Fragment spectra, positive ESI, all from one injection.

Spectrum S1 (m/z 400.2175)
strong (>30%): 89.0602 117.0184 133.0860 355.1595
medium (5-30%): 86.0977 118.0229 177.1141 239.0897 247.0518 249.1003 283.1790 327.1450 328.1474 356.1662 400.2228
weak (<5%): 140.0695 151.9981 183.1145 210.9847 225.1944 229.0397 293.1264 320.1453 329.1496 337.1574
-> Ion C16H34NO10+, likely [M+NH4]+ of C16H30O10; structure open. (p = 0.76). It comes off at 79 s.
Assigned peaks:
- m/z 89.0602 C4H9O2+
- m/z 117.0184 C4H5O4+
- m/z 355.1595 C14H27O10+ (loss of C2H7N)
- m/z 400.2228 C16H34NO10+ (precursor)
Ranked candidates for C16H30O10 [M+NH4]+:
- CCOCCOCCOCCOC(=O)C(=O)OCCOCCOCCO (in silico), p=0.09
- CCOC(=O)C(=O)OCCOCCOCCOCCOCCOCCO (in silico), p=0.04
- CCOCCOCCOCCOCCOCCOCCOC(=O)C(=O)O (in silico), p=0.04
- none of these, p=0.83

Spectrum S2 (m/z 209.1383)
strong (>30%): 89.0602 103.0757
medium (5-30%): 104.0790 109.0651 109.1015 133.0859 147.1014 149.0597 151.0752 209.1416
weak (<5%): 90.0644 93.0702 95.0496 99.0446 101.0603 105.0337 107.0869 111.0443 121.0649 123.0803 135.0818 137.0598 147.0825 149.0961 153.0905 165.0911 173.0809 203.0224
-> [M+H]+ of C9H20O5, probably COCCOCCOCCOCCO. (p = 0.79). It comes off at 79 s.
Assigned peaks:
- m/z 89.0602 C4H9O2+ (loss of C5H12O3)
- m/z 103.0757 C5H11O2+ (piece *CCOCCOC)
- m/z 109.0651 C7H9O+ (loss of C2H12O4)
- m/z 109.1015 C8H13+ (loss of CH8O5)
- m/z 121.0649 C8H9O+ (loss of CH12O4)
- m/z 147.1014 C7H15O3+ (piece *CCOCCOCCOC)
Ranked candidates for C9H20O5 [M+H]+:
- COCCOCCOCCOCCO, p=0.79
- none of these, p=0.21

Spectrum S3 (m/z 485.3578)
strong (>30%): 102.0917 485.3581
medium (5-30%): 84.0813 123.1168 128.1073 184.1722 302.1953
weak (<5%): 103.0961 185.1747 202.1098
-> [M+H]+ of C26H48N2O6, probably CC1(C)CC(OC(=O)CCC(=O)OC2CC(C)(C)N(CCO)C(C)(C)C2)CC(C)(C)N1CCO. (p = 0.72). It comes off at 80 s.
Assigned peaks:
- m/z 84.0813 C5H10N+ tetrahydropyridinium (piperidine type)
- m/z 102.0917 C5H12NO+
- m/z 123.1168 C9H15+
- m/z 128.1073 C7H14NO+
- m/z 485.3581 C26H49N2O6+ (precursor)
Ranked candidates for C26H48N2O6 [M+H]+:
- CC1(C)CC(OC(=O)CCC(=O)OC2CC(C)(C)N(CCO)C(C)(C)C2)CC(C)(C)N1CCO, p=0.72
- CCON1C(C)(C)CC(OC(=O)CCC(=O)OC2CC(C)(C)N(OCC)C(C)(C)C2)CC1(C)C, p=0.04
- none of these, p=0.24

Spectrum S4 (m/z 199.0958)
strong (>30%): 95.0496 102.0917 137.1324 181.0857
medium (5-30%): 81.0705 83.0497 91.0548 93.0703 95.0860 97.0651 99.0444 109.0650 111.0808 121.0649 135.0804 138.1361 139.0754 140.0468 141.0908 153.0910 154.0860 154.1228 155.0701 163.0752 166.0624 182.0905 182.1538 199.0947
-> Ion C10H15O4+, likely [M+H]+ of C10H14O4; structure open. (p = 0.90). It comes off at 80 s.
Assigned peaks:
- m/z 81.0705 C6H9+ (loss of C4H6O4)
- m/z 83.0497 C5H7O+ (loss of C5H8O3)
- m/z 91.0548 C7H7+ (loss of C3H8O4)
- m/z 93.0703 C7H9+ (loss of C3H6O4)
- m/z 95.0496 C6H7O+ (loss of C4H8O3)
- m/z 95.0860 C7H11+ (loss of C3H4O4)
- m/z 97.0651 C6H9O+ (loss of C4H6O3)
- m/z 99.0444 C5H7O2+ (loss of C5H8O2)
- m/z 109.0650 C7H9O+ (loss of C3H6O3)
- m/z 111.0808 C7H11O+ (loss of C3H4O3)
- m/z 121.0649 C8H9O+ (loss of C2H6O3)
- m/z 135.0804 C9H11O+ (loss of CH2O2 + H2O)
- m/z 139.0754 C8H11O2+ (loss of C2H4O2)
- m/z 140.0468 C7H8O3+•
- m/z 141.0908 C8H13O2+ (loss of C2H2O2)
- m/z 153.0910 C9H13O2+ (loss of CH2O2)
- m/z 155.0701 C8H11O3+ (loss of C2H4O)
- m/z 163.0752 C10H11O2+ (loss of 2 H2O)
- m/z 181.0857 C10H13O3+ (loss of H2O)
- m/z 199.0947 C10H15O4+ (precursor)

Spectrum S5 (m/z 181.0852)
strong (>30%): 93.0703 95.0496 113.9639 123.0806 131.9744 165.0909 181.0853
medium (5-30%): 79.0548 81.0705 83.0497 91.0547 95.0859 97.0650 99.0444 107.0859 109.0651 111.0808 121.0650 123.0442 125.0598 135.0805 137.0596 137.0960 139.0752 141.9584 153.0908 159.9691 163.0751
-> Tentative composition C10H13O3+. (p = 0.88). It comes off at 80 s.
Assigned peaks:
- m/z 79.0548 C6H7+ (loss of C4H6O3)
- m/z 81.0705 C6H9+ (loss of C4H4O3)
- m/z 83.0497 C5H7O+ (loss of C5H6O2)
- m/z 91.0547 C7H7+ (loss of C3H6O3)
- m/z 93.0703 C7H9+ (loss of C3H4O3)
- m/z 95.0496 C6H7O+ (loss of C4H6O2)
- m/z 95.0859 C7H11+ (loss of C3H2O3)
- m/z 97.0650 C6H9O+ (loss of C4H4O2)
- m/z 99.0444 C5H7O2+ (loss of C5H6O)
- m/z 107.0859 C8H11+ (loss of C2H2O3)
- m/z 109.0651 C7H9O+ (loss of C3H4O2)
- m/z 111.0808 C7H11O+ (loss of C3H2O2)
- m/z 121.0650 C8H9O+ (loss of C2H4O2)
- m/z 123.0442 C7H7O2+ (loss of C3H6O)
- m/z 123.0806 C8H11O+ (loss of C2H2O2)
- m/z 125.0598 C7H9O2+ (loss of C3H4O)
- m/z 135.0805 C9H11O+ (loss of CH2O2)
- m/z 137.0596 C8H9O2+ (loss of C2H4O)
- m/z 137.0960 C9H13O+ (loss of CO2)
- m/z 139.0752 C8H11O2+ (loss of C2H2O)
- m/z 153.0908 C9H13O2+ (loss of CO)
- m/z 163.0751 C10H11O2+ (loss of H2O)
- m/z 181.0853 C10H13O3+ (precursor)

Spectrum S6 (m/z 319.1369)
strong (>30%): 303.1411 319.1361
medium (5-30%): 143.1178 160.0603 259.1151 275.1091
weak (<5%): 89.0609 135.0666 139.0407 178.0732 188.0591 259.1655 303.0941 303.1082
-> The ion is C12H24NaO8+. A better scan would help confirm this. It comes off at 80 s.

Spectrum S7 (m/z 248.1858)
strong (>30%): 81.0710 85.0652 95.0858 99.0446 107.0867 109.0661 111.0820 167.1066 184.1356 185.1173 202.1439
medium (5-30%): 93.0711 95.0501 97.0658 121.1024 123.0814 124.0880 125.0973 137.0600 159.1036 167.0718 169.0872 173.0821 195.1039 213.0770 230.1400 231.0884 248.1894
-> Tentative composition C12H26NO4+. (p = 0.86). It comes off at 81 s.
Assigned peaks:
- m/z 81.0710 C6H9+ (loss of C6H17NO4)
- m/z 85.0652 C5H9O+ (loss of C7H17NO3)
- m/z 93.0711 C7H9+ (loss of C5H17NO4)
- m/z 95.0501 C6H7O+ (loss of C6H19NO3)
- m/z 95.0858 C7H11+ (loss of C5H15NO4)
- m/z 97.0658 C6H9O+ (loss of C6H17NO3)
- m/z 99.0446 C5H7O2+ (loss of C7H19NO2)
- m/z 107.0867 C8H11+ (loss of C4H15NO4)
- m/z 121.1024 C9H13+ (loss of C3H13NO4)
- m/z 123.0814 C8H11O+ (loss of C4H15NO3)
- m/z 125.0973 C8H13O+ (loss of C4H13NO3)
- m/z 167.1066 C10H15O2+ (loss of C2H11NO2)
- m/z 185.1173 C10H17O3+ (loss of C2H9NO)
- m/z 202.1439 C10H20NO3+ (loss of C2H6O)

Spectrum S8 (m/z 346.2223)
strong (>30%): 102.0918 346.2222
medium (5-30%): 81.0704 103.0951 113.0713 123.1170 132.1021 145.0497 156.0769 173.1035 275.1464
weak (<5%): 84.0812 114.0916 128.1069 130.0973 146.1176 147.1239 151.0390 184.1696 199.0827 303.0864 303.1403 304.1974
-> Ion C17H32NO6+, likely [M+H]+ of C17H31NO6; structure open. A better scan would help confirm this. (p = 0.92). It comes off at 82 s.
Assigned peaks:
- m/z 81.0704 C6H9+
- m/z 84.0812 C5H10N+
- m/z 102.0918 C5H12NO+
- m/z 123.1170 C9H15+
- m/z 128.1069 C7H14NO+
- m/z 132.1021 C6H14NO2+
- m/z 145.0497 C6H9O4+
- m/z 146.1176 C7H16NO2+
- m/z 346.2222 C17H32NO6+ (precursor)
Ranked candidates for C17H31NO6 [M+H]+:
- CC1(C)CC(OC(=O)CCC(=O)OCCO)CC(C)(C)N1CCO (in silico), p=0.14
- CC1(C)CC(OCCOC(=O)CCC(=O)O)CC(C)(C)N1CCO (in silico), p=0.05
- none of these, p=0.81

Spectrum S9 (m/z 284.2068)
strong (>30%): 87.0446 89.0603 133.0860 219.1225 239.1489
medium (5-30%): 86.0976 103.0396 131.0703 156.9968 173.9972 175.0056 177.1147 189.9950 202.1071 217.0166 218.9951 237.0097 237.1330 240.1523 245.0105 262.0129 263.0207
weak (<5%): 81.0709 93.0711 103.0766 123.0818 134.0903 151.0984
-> Tentative composition C12H30NO6+. (p = 0.63). It comes off at 82 s.
Assigned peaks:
- m/z 87.0446 C4H7O2+ (loss of C8H23NO4)
- m/z 89.0603 C4H9O2+ (loss of C8H21NO4)
- m/z 103.0396 C4H7O3+ (loss of C8H23NO3)
- m/z 131.0703 C6H11O3+ (loss of C6H19NO3)
- m/z 239.1489 C10H23O6+ (loss of C2H7N)
Ranked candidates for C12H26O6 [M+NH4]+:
- 3,6,9,12,15-Pentaoxaheptadecan-1-ol, CCOCCOCCOCCOCCOCCO, p=0.18
- CCOC(COCCOCCOCCO)OCC (in silico), p=0.03
- none of these, p=0.79

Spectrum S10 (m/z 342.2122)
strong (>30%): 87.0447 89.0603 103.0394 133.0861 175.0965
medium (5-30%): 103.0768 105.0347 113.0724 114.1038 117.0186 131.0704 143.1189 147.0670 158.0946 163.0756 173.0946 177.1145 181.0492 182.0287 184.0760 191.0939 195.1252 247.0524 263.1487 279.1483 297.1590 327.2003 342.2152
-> Ion C14H32NO8+, likely [M+NH4]+ of C14H28O8; structure open. (p = 0.90). It comes off at 83 s.
Assigned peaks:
- m/z 87.0447 C4H7O2+
- m/z 89.0603 C4H9O2+
- m/z 103.0394 C4H7O3+
- m/z 105.0347 C7H5O+
- m/z 117.0186 C4H5O4+
- m/z 131.0704 C6H11O3+
- m/z 163.0756 C10H11O2+ (loss of C4H21NO6)
- m/z 175.0965 C8H15O4+ (loss of C6H17NO4)
- m/z 181.0492 C9H9O4+ (loss of C5H23NO4)
- m/z 263.1487 C12H23O6+ (loss of C2H9NO2)
- m/z 342.2152 C14H32NO8+ (precursor)

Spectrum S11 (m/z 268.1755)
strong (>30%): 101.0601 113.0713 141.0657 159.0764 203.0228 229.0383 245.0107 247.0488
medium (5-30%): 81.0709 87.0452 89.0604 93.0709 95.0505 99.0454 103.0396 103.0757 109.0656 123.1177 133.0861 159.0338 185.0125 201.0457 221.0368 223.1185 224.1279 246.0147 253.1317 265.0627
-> Tentative composition C11H26NO6+. A better scan would help confirm this. Much of the strong signal is not assigned to this ion. It comes off at 83 s.

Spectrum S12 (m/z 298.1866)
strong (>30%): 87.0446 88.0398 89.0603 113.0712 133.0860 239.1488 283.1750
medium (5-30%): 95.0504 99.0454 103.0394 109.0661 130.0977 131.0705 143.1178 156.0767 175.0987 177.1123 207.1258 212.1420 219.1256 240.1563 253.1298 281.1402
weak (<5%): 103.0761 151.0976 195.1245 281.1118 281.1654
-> Tentative composition C12H28NO7+. A better scan would help confirm this. (p = 0.84). It comes off at 83 s.
Assigned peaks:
- m/z 87.0446 C4H7O2+
- m/z 89.0603 C4H9O2+
- m/z 103.0394 C4H7O3+ (loss of C8H21NO4)
- m/z 103.0761 C5H11O2+ (loss of C7H17NO5)
- m/z 131.0705 C6H11O3+ (loss of C6H17NO4)
- m/z 239.1488 C10H23O6+ (loss of C2H5NO)

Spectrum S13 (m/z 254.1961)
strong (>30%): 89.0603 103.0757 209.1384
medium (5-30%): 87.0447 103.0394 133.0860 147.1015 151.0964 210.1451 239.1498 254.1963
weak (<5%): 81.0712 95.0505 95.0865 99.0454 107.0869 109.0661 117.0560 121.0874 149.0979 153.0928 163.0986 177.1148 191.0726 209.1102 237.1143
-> Ion C11H28NO5+, likely [M+NH4]+ of C11H24O5; structure open. Class: Organooxygen compounds. (p = 0.74). It comes off at 83 s.
Assigned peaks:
- m/z 87.0447 C4H7O2+ (loss of C7H21NO3)
- m/z 89.0603 C4H9O2+ (loss of C7H19NO3)
- m/z 103.0394 C4H7O3+ (loss of C7H21NO2)
- m/z 103.0757 C5H11O2+ (loss of C6H17NO3)
- m/z 151.0964 C6H15O4+ (loss of C5H13NO)
- m/z 209.1384 C9H21O5+ (loss of C2H7N)
- m/z 254.1963 C11H28NO5+ (precursor)
Ranked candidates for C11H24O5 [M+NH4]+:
- 1-[2-[2-(2-ethoxyethoxy)ethoxy]ethoxy]-2-methoxyethane, CCOCCOCCOCCOCCOC, p=0.21
- none of these, p=0.79

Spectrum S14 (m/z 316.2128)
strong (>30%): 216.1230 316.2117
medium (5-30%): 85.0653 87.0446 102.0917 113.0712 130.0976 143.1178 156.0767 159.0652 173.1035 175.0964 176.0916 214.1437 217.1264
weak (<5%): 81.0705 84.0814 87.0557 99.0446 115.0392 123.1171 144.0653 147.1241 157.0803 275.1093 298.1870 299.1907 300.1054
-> [M+H]+ of C16H29NO5; best candidate, uncertain: COC(=O)CCC(=O)OCCN1C(C)(C)CC(O)CC1(C)C. (p = 0.61). It comes off at 84 s.
Assigned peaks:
- m/z 84.0814 C5H10N+
- m/z 85.0653 C5H9O+
- m/z 87.0446 C4H7O2+
- m/z 99.0446 C5H7O2+
- m/z 102.0917 C5H12NO+
- m/z 115.0392 C5H7O3+
- m/z 123.1171 C9H15+ (loss of C7H15NO5)
- m/z 159.0652 C7H11O4+ (loss of C9H19NO)
- m/z 175.0964 C8H15O4+ (loss of C8H15NO)
- m/z 176.0916 C7H14NO4+ (loss of C9H16O)
- m/z 214.1437 C11H20NO3+ (loss of C5H10O2)
- m/z 216.1230 C10H18NO4+ (loss of C6H12O)
- m/z 316.2117 C16H30NO5+ (precursor)
Ranked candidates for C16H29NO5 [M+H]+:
- COC(=O)CCC(=O)OCCN1C(C)(C)CC(O)CC1(C)C, p=0.61
- none of these, p=0.39

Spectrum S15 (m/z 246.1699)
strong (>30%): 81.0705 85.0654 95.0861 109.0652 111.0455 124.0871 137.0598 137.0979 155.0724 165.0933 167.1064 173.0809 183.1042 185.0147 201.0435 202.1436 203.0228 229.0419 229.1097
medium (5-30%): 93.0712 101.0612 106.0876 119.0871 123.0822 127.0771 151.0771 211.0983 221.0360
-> Tentative composition C12H24NO4+. It comes off at 84 s.

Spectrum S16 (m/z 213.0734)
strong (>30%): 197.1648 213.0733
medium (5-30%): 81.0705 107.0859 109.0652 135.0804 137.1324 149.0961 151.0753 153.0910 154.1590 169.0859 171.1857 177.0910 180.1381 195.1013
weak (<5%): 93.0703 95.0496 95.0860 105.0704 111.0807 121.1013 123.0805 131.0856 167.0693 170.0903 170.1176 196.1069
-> Tentative composition C8H14NaO5+. This ion alone may not settle the call. It comes off at 84 s.

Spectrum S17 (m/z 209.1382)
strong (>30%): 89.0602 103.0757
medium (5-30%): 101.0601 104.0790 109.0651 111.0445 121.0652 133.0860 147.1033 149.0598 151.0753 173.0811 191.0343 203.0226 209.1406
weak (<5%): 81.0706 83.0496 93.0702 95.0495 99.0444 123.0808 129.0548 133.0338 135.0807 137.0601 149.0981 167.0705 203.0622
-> [M+H]+ of C9H20O5; best candidate, uncertain: COCCOCCOCCOCCO. (p = 0.52). It comes off at 85 s.
Assigned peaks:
- m/z 83.0496 C5H7O+ (loss of C4H14O4)
- m/z 89.0602 C4H9O2+ (loss of C5H12O3)
- m/z 93.0702 C7H9+ (loss of C2H12O5)
- m/z 95.0495 C6H7O+ (loss of C3H14O4)
- m/z 99.0444 C5H7O2+ (loss of C4H14O3)
- m/z 101.0601 C5H9O2+ (loss of C4H12O3)
- m/z 103.0757 C5H11O2+ (loss of C4H10O3)
- m/z 109.0651 C7H9O+ (loss of C2H12O4)
- m/z 111.0445 C6H7O2+ (loss of C3H14O3)
- m/z 121.0652 C8H9O+ (loss of CH12O4)
- m/z 123.0808 C8H11O+ (loss of CH10O4)
- m/z 129.0548 C6H9O3+ (loss of C3H12O2)
- m/z 209.1406 C9H21O5+ (precursor)
Ranked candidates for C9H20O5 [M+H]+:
- COCCOCCOCCOCCO, p=0.52
- none of these, p=0.48

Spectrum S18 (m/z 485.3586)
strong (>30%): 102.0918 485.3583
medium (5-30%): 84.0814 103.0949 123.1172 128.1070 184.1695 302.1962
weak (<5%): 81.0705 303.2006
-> [M+H]+ of C26H48N2O6, probably CC1(C)CC(OC(=O)CCC(=O)OC2CC(C)(C)N(CCO)C(C)(C)C2)CC(C)(C)N1CCO. (p = 0.72). It comes off at 85 s.
Assigned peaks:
- m/z 84.0814 C5H10N+ tetrahydropyridinium (piperidine type)
- m/z 102.0918 C5H12NO+
- m/z 123.1172 C9H15+
- m/z 128.1070 C7H14NO+
- m/z 184.1695 C11H22NO+ (piece *C1CC(C)(C)N(CCO)C(C)(C)C1)
- m/z 302.1962 C15H28NO5+ (piece *OC(=O)CCC(=O)OC1CC(C)(C)N(CCO)C(C)(C)C1)
- m/z 485.3583 C26H49N2O6+ (precursor)
Ranked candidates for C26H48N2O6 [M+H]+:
- CC1(C)CC(OC(=O)CCC(=O)OC2CC(C)(C)N(CCO)C(C)(C)C2)CC(C)(C)N1CCO, p=0.72
- CCON1C(C)(C)CC(OC(=O)CCC(=O)OC2CC(C)(C)N(OCC)C(C)(C)C2)CC1(C)C, p=0.04
- none of these, p=0.24

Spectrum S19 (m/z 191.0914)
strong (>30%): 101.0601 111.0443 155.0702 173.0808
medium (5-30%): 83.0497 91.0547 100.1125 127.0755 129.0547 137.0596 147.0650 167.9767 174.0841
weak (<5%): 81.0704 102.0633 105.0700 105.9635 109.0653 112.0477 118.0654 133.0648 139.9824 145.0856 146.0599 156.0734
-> [M+H]+ of C8H14O5; best candidate, uncertain: 6-(2-hydroxyethoxy)-6-oxohexanoic acid, O=C(O)CCCCC(=O)OCCO. (p = 0.52). It comes off at 86 s.
Assigned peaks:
- m/z 83.0497 C5H7O+ (loss of C3H8O4)
- m/z 91.0547 C7H7+ (loss of CH8O5)
- m/z 101.0601 C5H9O2+ (loss of C3H6O3)
- m/z 111.0443 C6H7O2+ (loss of C2H8O3)
- m/z 127.0755 C7H11O2+ (loss of CH2O2 + H2O)
- m/z 129.0547 C6H9O3+ (loss of C2H6O2)
- m/z 137.0596 C8H9O2+ (loss of 3 H2O)
- m/z 147.0650 C6H11O4+ (loss of C2H4O)
- m/z 155.0702 C8H11O3+ (loss of 2 H2O)
- m/z 173.0808 C8H13O4+ (loss of H2O)
Ranked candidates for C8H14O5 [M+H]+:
- 6-(2-hydroxyethoxy)-6-oxohexanoic acid, O=C(O)CCCCC(=O)OCCO, p=0.52
- 5-(2-hydroxy-1,3-dioxolan-2-yl)pentanoic acid, O=C(O)CCCCC1(O)OCCO1, p=0.03
- none of these, p=0.45

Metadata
Organism or sample type: Homo sapiens
Acquired on: Q Exactive
Study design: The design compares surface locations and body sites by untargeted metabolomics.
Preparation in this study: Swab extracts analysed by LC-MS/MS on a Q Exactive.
Run details: material: skin swab; area: left
Project: MS Human habitat Group 3
Tags: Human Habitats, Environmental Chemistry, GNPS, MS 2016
